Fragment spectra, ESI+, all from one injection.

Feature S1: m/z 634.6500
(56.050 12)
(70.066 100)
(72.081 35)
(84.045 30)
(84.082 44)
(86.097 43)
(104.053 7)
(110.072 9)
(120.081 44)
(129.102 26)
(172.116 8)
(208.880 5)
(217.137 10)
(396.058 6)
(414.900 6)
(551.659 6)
Ranked ion formulas (unconfirmed): C42H84NO2+ (67% of fragment height). Under C42H84NO2+: main product ions: 120.081 C8H10N+, 86.097 C5H12N+, 84.082 C5H10N+, 84.045 C4H6NO+, 72.081 C4H10N+, 70.066 C4H8N+, 56.050 C3H6N+. Retention time: 3.3 min.

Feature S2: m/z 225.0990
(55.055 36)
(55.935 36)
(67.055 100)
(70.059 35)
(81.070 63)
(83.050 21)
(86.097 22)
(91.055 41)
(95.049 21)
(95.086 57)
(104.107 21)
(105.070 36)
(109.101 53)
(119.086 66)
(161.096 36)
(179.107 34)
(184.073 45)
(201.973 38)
Ranked ion formulas (unconfirmed): C9H13N4O3+ (82% of fragment height). Fragments with one fitting formula: 119.086 C9H11+, 109.101 C8H13+, 105.070 C8H9+, 104.107 C5H14NO+, 95.086 C7H11+, 91.055 C7H7+, 86.097 C5H12N+, 81.070 C6H9+, 67.055 C5H7+, 55.055 C4H7+. Often a marker: 104.107 (choline), 91.055 (benzyl or tropylium); isomers are possible. Retention time: 3.3 min.

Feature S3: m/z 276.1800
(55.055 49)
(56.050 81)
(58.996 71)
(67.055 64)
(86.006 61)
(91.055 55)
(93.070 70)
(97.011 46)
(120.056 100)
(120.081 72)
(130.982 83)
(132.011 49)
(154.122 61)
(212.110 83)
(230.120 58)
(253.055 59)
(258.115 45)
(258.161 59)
Fragments with one fitting formula: 93.070 C7H9+, 91.055 C7H7+, 67.055 C5H7+, 56.050 C3H6N+, 55.055 C4H7+. Often a marker: 91.055 (benzyl or tropylium); isomers are possible. Retention time: 3.3 min.

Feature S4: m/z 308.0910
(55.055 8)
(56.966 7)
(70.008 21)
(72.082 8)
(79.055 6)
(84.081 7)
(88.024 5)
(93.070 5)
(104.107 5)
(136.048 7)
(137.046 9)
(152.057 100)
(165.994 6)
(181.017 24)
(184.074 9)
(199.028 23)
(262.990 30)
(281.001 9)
Tentative composition C17H11N5Na+. A better scan would help confirm this. Some main peaks are unassigned, so the spectrum may be mixed. Retention time: 3.3 min.

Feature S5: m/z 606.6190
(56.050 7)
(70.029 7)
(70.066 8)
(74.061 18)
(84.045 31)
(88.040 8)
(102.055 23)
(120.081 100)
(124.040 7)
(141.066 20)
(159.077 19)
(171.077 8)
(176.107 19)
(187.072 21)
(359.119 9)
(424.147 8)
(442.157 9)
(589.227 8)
Ranked ion formulas (unconfirmed): C40H80NO2+ (56% of fragment height). Fragments with one fitting formula: 120.081 C8H10N+, 102.055 C4H8NO2+, 88.040 C3H6NO2+, 84.045 C4H6NO+, 74.061 C3H8NO+, 70.066 C4H8N+, 70.029 C3H4NO+, 56.050 C3H6N+. Often a marker: 120.081 (phenylalanine immonium), 84.045 (glutamate or glutamine fragment); isomers are possible. Retention time: 3.2 min.

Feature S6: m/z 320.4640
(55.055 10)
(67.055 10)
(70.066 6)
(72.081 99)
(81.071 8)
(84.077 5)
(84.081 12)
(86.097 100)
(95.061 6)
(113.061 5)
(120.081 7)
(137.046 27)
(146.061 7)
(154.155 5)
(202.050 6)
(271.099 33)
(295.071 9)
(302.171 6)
Fragments with one fitting formula: 95.061 C5H7N2+, 86.097 C5H12N+, 84.081 C5H10N+, 81.071 C6H9+, 72.081 C4H10N+, 70.066 C4H8N+, 67.055 C5H7+, 55.055 C4H7+. Often a marker: 86.097 (leucine or isoleucine immonium); isomers are possible. Retention time: 3.3 min.

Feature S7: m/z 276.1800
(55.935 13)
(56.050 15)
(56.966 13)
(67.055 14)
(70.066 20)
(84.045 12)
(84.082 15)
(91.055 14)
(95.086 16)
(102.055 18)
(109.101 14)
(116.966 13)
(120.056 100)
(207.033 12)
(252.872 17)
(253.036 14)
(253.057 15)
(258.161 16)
Ranked ion formulas (unconfirmed): C13H26NO5+ (59% of fragment height). Fragments with one fitting formula: 109.101 C8H13+, 102.055 C4H8NO2+, 95.086 C7H11+, 91.055 C7H7+, 84.082 C5H10N+, 84.045 C4H6NO+, 70.066 C4H8N+, 67.055 C5H7+, 56.050 C3H6N+. Often a marker: 84.082 (lysine or pipecolate immonium), 70.066 (proline immonium); isomers are possible. Retention time: 3.3 min.

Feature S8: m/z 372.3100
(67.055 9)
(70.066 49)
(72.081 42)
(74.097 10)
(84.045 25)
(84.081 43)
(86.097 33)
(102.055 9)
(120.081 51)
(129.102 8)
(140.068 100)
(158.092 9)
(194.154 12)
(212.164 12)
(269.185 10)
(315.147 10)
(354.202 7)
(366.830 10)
Tentative composition C21H42NO4+. A better scan would help confirm this. Retention time: 3.2 min.
Peak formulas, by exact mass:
  67.055 = C5H7+
  70.066 = C4H8N+
  72.081 = C4H10N+
  74.097 = C4H12N+
  84.045 = C4H6NO+
  84.081 = C5H10N+
  86.097 = C5H12N+
  102.055 = C4H8NO2+
  120.081 = C8H10N+
  194.154 = C12H20NO+ loss of C9H22O3
  212.164 = C12H22NO2+ loss of C9H20O2

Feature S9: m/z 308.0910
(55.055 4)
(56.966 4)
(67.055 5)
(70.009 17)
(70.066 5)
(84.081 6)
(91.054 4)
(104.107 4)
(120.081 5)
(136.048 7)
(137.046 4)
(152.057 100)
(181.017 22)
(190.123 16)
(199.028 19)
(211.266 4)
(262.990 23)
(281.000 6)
Tentative composition C17H11N5Na+. A better scan would help confirm this. Some main peaks are unassigned, so the spectrum may be mixed. Retention time: 3.2 min.

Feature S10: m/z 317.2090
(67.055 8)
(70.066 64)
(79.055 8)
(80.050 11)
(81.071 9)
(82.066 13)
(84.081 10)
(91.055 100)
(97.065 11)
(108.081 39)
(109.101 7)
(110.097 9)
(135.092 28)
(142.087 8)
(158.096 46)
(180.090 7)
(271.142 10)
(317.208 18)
Fragments with one fitting formula: 110.097 C7H12N+, 108.081 C7H10N+, 91.055 C7H7+, 84.081 C5H10N+, 82.066 C5H8N+, 81.071 C6H9+, 80.050 C5H6N+, 79.055 C6H7+, 70.066 C4H8N+, 67.055 C5H7+. Often a marker: 91.055 (benzyl or tropylium), 70.066 (proline immonium); isomers are possible. Retention time: 3.2 min.

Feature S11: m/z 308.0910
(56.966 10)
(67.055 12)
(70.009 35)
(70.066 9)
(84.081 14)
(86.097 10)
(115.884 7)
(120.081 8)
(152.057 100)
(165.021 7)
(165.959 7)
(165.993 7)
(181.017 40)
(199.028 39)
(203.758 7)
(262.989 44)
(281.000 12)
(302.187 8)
Tentative composition C17H11N5Na+. A better scan would help confirm this. Some main peaks are unassigned, so the spectrum may be mixed. Retention time: 3.3 min.

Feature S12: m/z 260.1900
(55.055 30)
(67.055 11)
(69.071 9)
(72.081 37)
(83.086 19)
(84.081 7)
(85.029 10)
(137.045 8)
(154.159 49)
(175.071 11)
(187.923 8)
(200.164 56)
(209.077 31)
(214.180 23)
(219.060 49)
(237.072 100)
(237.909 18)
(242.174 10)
Fragments with one fitting formula: 154.159 C10H20N+, 84.081 C5H10N+, 83.086 C6H11+, 72.081 C4H10N+, 69.071 C5H9+, 67.055 C5H7+, 55.055 C4H7+. Retention time: 3.3 min.

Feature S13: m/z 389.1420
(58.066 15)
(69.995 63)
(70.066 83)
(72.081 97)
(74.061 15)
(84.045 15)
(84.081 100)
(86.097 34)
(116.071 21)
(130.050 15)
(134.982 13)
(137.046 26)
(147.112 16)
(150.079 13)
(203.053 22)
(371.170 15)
Fragments with one fitting formula: 147.112 C6H15N2O2+, 116.071 C5H10NO2+, 86.097 C5H12N+, 84.081 C5H10N+, 84.045 C4H6NO+, 74.061 C3H8NO+, 72.081 C4H10N+, 70.066 C4H8N+, 58.066 C3H8N+. Often a marker: 86.097 (leucine or isoleucine immonium), 84.081 (lysine or pipecolate immonium), 84.045 (glutamate or glutamine fragment); isomers are possible. Retention time: 3.2 min.

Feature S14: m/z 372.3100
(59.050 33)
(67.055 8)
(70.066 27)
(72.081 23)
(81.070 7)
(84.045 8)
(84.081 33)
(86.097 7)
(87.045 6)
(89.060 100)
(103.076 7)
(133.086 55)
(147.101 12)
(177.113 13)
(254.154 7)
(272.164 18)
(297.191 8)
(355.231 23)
Tentative composition C21H42NO4+. Retention time: 3.3 min.
Peak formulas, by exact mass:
  59.050 = C3H7O+
  67.055 = C5H7+
  70.066 = C4H8N+
  72.081 = C4H10N+
  81.070 = C6H9+
  84.045 = C4H6NO+
  84.081 = C5H10N+
  86.097 = C5H12N+
  87.045 = C4H7O2+
  103.076 = C5H11O2+
  147.101 = C7H15O3+

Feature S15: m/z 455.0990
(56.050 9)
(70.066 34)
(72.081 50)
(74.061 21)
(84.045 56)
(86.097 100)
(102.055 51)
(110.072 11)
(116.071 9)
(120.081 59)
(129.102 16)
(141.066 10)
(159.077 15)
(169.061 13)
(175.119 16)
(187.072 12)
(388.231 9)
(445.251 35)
Fragments with one fitting formula: 120.081 C8H10N+, 116.071 C5H10NO2+, 102.055 C4H8NO2+, 86.097 C5H12N+, 84.045 C4H6NO+, 74.061 C3H8NO+, 72.081 C4H10N+, 70.066 C4H8N+, 56.050 C3H6N+. Often a marker: 120.081 (phenylalanine immonium), 86.097 (leucine or isoleucine immonium), 84.045 (glutamate or glutamine fragment); isomers are possible. Retention time: 3.3 min.

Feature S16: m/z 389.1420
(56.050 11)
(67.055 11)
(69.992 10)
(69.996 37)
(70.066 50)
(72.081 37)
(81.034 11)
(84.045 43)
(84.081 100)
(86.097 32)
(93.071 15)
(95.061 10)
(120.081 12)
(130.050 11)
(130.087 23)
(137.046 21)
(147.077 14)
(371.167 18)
Fragments with one fitting formula: 130.050 C5H8NO3+, 120.081 C8H10N+, 95.061 C5H7N2+, 93.071 C7H9+, 86.097 C5H12N+, 84.081 C5H10N+, 84.045 C4H6NO+, 72.081 C4H10N+, 70.066 C4H8N+, 67.055 C5H7+, 56.050 C3H6N+. Often a marker: 86.097 (leucine or isoleucine immonium), 84.081 (lysine or pipecolate immonium), 84.045 (glutamate or glutamine fragment); isomers are possible. Retention time: 3.3 min.

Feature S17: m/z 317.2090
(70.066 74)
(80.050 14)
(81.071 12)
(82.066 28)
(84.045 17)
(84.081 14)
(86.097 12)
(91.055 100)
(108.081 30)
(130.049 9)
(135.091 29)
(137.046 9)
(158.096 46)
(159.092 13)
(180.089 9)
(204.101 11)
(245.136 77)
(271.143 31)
Tentative composition C15H29N2O5+. This ion alone may not settle the call. Retention time: 3.3 min.
Peak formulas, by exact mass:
  70.066 = C4H8N+
  80.050 = C5H6N+
  81.071 = C6H9+
  82.066 = C5H8N+
  84.045 = C4H6NO+
  84.081 = C5H10N+
  86.097 = C5H12N+
  91.055 = C7H7+
  108.081 = C7H10N+
  130.049 = C5H8NO3+ loss of C10H21NO2
  135.091 = C8H11N2+ loss of C7H18O5
  137.046 = C4H9O5+ loss of C11H20N2
  158.096 = C11H12N+ loss of C4H17NO5
  159.092 = C10H11N2+ loss of C5H18O5
  204.101 = C12H14NO2+ loss of C3H15NO3

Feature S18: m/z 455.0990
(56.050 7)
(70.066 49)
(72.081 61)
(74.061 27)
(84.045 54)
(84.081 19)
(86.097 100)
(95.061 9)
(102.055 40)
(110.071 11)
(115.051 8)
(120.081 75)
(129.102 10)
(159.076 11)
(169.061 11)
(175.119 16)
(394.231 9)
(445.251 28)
Fragments with one fitting formula: 102.055 C4H8NO2+, 95.061 C5H7N2+, 86.097 C5H12N+, 84.081 C5H10N+, 84.045 C4H6NO+, 74.061 C3H8NO+, 72.081 C4H10N+, 70.066 C4H8N+, 56.050 C3H6N+. Often a marker: 86.097 (leucine or isoleucine immonium), 84.081 (lysine or pipecolate immonium), 84.045 (glutamate or glutamine fragment); isomers are possible. Retention time: 3.3 min.

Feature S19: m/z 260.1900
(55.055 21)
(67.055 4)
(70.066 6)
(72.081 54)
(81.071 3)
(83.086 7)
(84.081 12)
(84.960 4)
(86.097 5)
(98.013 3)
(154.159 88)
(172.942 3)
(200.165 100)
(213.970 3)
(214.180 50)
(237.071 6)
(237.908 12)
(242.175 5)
Fragments with one fitting formula: 154.159 C10H20N+, 84.081 C5H10N+, 83.086 C6H11+, 72.081 C4H10N+, 70.066 C4H8N+, 55.055 C4H7+. Retention time: 3.3 min.

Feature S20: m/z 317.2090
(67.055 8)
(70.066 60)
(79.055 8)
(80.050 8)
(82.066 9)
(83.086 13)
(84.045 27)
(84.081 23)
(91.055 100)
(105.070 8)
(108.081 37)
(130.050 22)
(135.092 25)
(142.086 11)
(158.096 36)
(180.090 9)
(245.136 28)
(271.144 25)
Fragments with one fitting formula: 108.081 C7H10N+, 105.070 C8H9+, 91.055 C7H7+, 84.081 C5H10N+, 84.045 C4H6NO+, 83.086 C6H11+, 82.066 C5H8N+, 80.050 C5H6N+, 79.055 C6H7+, 70.066 C4H8N+, 67.055 C5H7+. Often a marker: 91.055 (benzyl or tropylium), 84.081 (lysine or pipecolate immonium), 84.045 (glutamate or glutamine fragment); isomers are possible. Retention time: 3.3 min.

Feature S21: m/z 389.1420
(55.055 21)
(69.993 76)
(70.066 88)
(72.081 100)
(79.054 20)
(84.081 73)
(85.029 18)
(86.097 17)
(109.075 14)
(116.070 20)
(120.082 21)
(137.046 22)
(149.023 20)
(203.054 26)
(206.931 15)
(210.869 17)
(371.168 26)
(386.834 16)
Fragments with one fitting formula: 120.082 C8H10N+, 116.070 C5H10NO2+, 86.097 C5H12N+, 85.029 C4H5O2+, 84.081 C5H10N+, 79.054 C6H7+, 72.081 C4H10N+, 70.066 C4H8N+, 55.055 C4H7+. Often a marker: 120.082 (phenylalanine immonium), 86.097 (leucine or isoleucine immonium), 84.081 (lysine or pipecolate immonium); isomers are possible. Retention time: 3.3 min.

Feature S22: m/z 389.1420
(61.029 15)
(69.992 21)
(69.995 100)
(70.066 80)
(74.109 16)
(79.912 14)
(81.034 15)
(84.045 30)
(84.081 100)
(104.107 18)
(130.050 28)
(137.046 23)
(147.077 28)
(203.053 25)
Fragments with one fitting formula: 104.107 C5H14NO+, 84.081 C5H10N+, 84.045 C4H6NO+, 70.066 C4H8N+, 61.029 C2H5O2+. Often a marker: 104.107 (choline), 84.081 (lysine or pipecolate immonium), 84.045 (glutamate or glutamine fragment); isomers are possible. Retention time: 3.3 min.

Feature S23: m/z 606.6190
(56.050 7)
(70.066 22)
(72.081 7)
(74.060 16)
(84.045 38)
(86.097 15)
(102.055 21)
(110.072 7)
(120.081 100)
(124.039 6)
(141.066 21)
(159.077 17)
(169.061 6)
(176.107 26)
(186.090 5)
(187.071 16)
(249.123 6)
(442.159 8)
Ranked ion formulas (unconfirmed): C40H80NO2+ (70% of fragment height). Under C40H80NO2+: peaks explained: 120.081 C8H10N+, 102.055 C4H8NO2+, 86.097 C5H12N+, 84.045 C4H6NO+, 74.060 C3H8NO+, 72.081 C4H10N+, 70.066 C4H8N+, 56.050 C3H6N+. Retention time: 3.3 min.

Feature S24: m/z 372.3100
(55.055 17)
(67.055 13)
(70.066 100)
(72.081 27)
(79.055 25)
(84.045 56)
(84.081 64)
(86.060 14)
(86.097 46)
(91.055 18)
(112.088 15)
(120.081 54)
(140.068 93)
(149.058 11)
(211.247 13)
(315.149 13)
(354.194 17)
Tentative composition C21H42NO4+. A better scan would help confirm this. Retention time: 3.3 min.
Peak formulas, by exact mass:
  55.055 = C4H7+
  67.055 = C5H7+
  70.066 = C4H8N+
  72.081 = C4H10N+
  79.055 = C6H7+
  84.045 = C4H6NO+
  84.081 = C5H10N+
  86.060 = C4H8NO+
  86.097 = C5H12N+
  91.055 = C7H7+
  120.081 = C8H10N+

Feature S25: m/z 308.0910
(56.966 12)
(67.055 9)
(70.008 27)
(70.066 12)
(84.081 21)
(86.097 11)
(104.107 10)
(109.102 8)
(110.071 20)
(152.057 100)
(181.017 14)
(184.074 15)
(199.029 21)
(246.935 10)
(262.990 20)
Tentative composition C17H11N5Na+. A better scan would help confirm this. Some main peaks are unassigned, so the spectrum may be mixed. Retention time: 3.3 min.

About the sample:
Species: Papio
MS platform: Q Exactive
Preparation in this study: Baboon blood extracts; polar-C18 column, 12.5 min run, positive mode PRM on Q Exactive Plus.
Material: blood
Method: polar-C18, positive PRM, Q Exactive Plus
Dataset: Massive UTEP BB Pos PRM 04192019
